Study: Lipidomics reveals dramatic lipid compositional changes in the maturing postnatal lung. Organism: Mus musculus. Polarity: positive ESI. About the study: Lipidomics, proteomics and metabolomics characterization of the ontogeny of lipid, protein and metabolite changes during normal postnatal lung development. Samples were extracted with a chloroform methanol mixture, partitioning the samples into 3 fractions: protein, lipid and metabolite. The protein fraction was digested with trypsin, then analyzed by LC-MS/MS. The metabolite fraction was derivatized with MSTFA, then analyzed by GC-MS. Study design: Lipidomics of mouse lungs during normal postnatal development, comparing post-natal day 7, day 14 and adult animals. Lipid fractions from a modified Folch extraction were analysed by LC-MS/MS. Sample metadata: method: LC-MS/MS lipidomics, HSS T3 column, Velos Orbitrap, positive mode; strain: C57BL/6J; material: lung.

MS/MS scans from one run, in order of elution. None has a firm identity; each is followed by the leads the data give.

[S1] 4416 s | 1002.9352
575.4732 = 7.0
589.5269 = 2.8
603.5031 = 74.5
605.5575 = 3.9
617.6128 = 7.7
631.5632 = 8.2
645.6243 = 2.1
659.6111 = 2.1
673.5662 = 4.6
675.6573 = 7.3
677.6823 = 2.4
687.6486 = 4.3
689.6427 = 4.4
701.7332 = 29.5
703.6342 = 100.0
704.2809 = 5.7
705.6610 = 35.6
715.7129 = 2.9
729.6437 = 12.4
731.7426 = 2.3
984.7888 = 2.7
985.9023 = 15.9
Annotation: Tentative composition C64H124NO6+. Much of the strong signal is not assigned to this ion.

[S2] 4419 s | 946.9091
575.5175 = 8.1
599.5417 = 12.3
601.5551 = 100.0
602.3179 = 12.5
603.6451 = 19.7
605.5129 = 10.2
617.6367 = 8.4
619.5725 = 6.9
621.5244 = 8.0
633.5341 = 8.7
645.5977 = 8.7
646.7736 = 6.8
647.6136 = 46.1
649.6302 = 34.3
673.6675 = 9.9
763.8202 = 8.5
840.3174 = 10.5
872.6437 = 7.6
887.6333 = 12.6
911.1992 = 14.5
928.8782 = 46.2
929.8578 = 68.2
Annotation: Tentative composition C61H120NO5+. This scan alone may not settle the call. Much of the strong signal is not assigned to this ion.

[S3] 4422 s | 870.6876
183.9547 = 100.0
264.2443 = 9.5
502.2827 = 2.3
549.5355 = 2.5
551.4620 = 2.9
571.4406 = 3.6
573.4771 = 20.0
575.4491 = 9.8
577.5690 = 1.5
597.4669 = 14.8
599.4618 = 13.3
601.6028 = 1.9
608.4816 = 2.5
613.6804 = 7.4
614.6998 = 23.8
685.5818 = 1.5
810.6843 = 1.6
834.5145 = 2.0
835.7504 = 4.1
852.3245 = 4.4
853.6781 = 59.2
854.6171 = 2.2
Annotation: Tentative composition C50H97NO8P+.

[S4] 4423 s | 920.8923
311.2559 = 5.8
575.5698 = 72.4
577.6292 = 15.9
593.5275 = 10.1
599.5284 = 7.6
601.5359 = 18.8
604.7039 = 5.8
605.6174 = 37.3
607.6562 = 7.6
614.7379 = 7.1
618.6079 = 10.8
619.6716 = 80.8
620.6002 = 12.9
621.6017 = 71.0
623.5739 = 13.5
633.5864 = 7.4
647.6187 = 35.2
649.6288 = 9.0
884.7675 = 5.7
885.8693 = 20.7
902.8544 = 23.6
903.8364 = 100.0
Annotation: Tentative composition C59H118NO5+.

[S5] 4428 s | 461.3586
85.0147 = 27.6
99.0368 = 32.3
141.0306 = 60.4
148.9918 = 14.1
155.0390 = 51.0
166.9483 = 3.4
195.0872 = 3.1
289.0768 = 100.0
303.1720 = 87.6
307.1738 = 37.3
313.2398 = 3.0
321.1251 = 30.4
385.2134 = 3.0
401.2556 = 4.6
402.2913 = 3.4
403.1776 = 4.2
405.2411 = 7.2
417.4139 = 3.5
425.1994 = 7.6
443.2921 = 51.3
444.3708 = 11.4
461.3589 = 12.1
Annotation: Tentative composition C29H49O4+. This scan alone may not settle the call. Much of the strong signal is not assigned to this ion.

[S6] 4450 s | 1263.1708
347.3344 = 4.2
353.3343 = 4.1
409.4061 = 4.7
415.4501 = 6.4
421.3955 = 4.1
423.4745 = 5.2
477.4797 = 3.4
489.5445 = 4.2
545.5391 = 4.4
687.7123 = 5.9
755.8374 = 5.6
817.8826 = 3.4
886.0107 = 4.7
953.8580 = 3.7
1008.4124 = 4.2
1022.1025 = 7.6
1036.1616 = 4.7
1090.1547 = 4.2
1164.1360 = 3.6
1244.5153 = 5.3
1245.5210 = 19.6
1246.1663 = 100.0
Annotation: Tentative composition C90H152NO+. Another ion of the same compound would help confirm this.

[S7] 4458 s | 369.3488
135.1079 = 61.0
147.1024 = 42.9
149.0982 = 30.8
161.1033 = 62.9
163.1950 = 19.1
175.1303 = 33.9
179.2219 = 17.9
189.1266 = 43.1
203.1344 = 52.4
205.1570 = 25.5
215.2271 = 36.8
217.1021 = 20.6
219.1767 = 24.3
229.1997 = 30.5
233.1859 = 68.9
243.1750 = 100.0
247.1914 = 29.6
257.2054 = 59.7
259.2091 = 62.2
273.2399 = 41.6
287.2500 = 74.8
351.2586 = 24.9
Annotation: The ion is C27H45+. This scan alone may not settle the call. Much of the strong signal is not assigned to this ion.

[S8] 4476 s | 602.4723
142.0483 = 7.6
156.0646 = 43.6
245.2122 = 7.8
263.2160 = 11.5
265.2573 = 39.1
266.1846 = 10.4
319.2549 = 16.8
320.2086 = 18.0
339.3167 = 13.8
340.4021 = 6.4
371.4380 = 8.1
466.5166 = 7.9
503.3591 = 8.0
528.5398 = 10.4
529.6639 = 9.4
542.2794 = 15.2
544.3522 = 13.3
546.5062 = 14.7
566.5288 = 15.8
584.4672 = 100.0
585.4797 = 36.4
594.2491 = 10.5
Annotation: Tentative composition C37H64NO5+.

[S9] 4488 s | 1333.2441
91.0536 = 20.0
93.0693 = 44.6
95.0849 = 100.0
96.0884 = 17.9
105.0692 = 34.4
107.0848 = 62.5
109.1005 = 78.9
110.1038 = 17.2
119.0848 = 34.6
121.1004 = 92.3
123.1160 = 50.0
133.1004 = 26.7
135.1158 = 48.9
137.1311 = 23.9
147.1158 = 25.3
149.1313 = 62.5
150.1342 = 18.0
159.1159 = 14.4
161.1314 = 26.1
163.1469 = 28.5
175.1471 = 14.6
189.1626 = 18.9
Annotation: Low-mass fragments fit 163.1469 C12H19+, 161.1314 C12H17+, 159.1159 C12H15+, 149.1313 C11H17+, 147.1158 C11H15+, 137.1311 C10H17+, 135.1158 C10H15+, 133.1004 C10H13+, 123.1160 C9H15+, 121.1004 C9H13+, 119.0848 C9H11+, 109.1005 C8H13+, 107.0848 C8H11+, 105.0692 C8H9+, 95.0849 C7H11+, 93.0693 C7H9+, 91.0536 C7H7+.

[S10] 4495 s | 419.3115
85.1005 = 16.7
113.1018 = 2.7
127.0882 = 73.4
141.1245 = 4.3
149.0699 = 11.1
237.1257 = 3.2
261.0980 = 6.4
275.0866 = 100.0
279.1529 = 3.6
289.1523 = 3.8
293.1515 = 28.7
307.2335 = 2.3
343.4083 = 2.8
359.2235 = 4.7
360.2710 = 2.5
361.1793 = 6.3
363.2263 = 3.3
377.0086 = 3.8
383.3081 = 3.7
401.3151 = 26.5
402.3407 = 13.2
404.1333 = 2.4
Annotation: The ion is C26H43O4+. This scan alone may not settle the call. Much of the strong signal is not assigned to this ion.

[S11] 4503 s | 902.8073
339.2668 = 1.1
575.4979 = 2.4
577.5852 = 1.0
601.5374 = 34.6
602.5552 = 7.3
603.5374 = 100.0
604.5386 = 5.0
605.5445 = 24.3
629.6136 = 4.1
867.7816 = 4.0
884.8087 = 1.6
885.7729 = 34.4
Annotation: Tentative composition C57H108NO6+. This scan alone may not settle the call.
Peak formulas, by exact mass: 601.5374: C36H73O6+

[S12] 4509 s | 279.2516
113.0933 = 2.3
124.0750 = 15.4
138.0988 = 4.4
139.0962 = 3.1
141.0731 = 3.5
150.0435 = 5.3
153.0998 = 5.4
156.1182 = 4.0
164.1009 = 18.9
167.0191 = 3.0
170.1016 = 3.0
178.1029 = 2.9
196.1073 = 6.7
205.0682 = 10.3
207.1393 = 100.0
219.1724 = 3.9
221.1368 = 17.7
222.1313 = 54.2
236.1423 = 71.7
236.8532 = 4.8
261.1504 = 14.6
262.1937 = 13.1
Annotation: Tentative composition C16H31N4+. This scan alone may not settle the call. Much of the strong signal is not assigned to this ion.

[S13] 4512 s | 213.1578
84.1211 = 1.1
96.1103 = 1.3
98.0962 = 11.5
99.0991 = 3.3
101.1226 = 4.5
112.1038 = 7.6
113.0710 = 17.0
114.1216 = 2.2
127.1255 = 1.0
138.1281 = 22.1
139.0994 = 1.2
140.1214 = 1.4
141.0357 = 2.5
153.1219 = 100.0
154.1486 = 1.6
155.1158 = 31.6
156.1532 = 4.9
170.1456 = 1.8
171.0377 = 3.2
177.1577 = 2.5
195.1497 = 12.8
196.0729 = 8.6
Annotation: Tentative composition C11H21N2O2+. Much of the strong signal is not assigned to this ion.

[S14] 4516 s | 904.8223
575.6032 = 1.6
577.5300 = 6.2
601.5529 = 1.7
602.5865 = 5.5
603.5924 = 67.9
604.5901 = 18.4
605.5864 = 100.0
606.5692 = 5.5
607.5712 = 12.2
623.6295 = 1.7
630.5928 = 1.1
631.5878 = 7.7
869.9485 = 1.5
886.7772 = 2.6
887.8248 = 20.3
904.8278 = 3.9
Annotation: Tentative composition C57H110NO6+. This scan alone may not settle the call.

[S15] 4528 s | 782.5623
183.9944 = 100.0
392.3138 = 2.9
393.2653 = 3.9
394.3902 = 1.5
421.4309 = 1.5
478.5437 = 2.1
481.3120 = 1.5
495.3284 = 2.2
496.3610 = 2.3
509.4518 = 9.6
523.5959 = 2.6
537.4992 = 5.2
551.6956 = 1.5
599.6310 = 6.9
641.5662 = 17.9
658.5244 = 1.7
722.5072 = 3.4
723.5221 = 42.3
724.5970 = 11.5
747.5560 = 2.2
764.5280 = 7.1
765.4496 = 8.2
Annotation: Tentative composition C44H81NO8P+. Likely class: Glycerophospholipids.
Peak formulas, by exact mass: 509.4518: C32H61O4+ | 537.4992: C38H65O+

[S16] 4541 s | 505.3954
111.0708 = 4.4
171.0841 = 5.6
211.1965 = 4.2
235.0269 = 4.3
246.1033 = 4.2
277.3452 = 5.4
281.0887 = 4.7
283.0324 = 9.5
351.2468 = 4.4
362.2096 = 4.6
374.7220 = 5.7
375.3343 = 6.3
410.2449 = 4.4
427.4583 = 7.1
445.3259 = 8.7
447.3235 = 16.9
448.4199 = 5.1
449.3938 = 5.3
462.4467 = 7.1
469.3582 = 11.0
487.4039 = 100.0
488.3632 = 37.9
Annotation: Tentative composition C30H53N2O4+. This scan alone may not settle the call.

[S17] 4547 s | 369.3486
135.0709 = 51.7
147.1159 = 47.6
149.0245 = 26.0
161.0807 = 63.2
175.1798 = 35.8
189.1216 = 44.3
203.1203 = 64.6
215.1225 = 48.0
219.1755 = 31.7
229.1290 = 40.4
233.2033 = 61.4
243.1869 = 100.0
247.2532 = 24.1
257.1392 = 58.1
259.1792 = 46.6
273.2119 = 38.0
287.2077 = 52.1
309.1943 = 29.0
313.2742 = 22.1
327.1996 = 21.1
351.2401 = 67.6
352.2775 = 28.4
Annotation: The ion is C27H45+. This scan alone may not settle the call. Much of the strong signal is not assigned to this ion.

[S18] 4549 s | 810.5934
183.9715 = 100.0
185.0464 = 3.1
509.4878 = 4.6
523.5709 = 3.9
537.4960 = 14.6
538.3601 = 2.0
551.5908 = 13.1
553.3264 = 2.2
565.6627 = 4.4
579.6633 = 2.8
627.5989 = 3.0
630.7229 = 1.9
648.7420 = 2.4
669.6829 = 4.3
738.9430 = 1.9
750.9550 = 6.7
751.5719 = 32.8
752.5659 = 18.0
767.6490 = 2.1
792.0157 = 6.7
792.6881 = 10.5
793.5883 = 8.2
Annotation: Tentative composition C46H85NO8P+. Much of the strong signal is not assigned to this ion.

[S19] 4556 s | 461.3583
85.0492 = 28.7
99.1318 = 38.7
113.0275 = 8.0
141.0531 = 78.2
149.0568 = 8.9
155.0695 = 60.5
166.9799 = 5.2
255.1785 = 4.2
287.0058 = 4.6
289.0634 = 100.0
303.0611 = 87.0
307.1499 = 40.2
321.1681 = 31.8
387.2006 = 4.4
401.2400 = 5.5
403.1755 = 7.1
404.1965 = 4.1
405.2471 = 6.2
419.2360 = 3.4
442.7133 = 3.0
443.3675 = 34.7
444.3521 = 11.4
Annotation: Tentative composition C29H49O4+. Much of the strong signal is not assigned to this ion.

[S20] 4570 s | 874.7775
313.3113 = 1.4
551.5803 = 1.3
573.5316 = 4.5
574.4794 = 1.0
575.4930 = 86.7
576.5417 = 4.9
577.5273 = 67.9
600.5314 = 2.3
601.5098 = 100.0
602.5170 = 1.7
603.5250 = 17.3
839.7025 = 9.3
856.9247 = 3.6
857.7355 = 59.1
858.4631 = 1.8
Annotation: The ion is C55H104NO6+.

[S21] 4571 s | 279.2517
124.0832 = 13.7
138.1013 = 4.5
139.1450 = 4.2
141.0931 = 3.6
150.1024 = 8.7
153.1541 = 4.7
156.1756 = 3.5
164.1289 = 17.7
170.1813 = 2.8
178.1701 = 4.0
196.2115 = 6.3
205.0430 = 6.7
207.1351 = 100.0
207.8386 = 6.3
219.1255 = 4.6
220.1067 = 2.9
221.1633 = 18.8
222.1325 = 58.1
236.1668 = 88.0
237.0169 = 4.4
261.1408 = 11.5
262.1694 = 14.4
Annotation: Tentative composition C16H31N4+. This scan alone may not settle the call. Much of the strong signal is not assigned to this ion.

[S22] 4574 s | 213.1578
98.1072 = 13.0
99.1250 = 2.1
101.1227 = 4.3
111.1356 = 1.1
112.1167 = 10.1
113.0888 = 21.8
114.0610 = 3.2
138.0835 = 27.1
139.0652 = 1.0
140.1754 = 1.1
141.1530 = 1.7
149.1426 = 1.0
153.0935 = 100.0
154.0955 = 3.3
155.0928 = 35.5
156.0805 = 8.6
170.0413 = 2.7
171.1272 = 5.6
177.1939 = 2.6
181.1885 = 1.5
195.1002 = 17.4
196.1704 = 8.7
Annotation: C11H21N2O2+; most likely C11H20N2O2 as [M+H]+. No structure assigned. Much of the strong signal is not assigned to this ion.
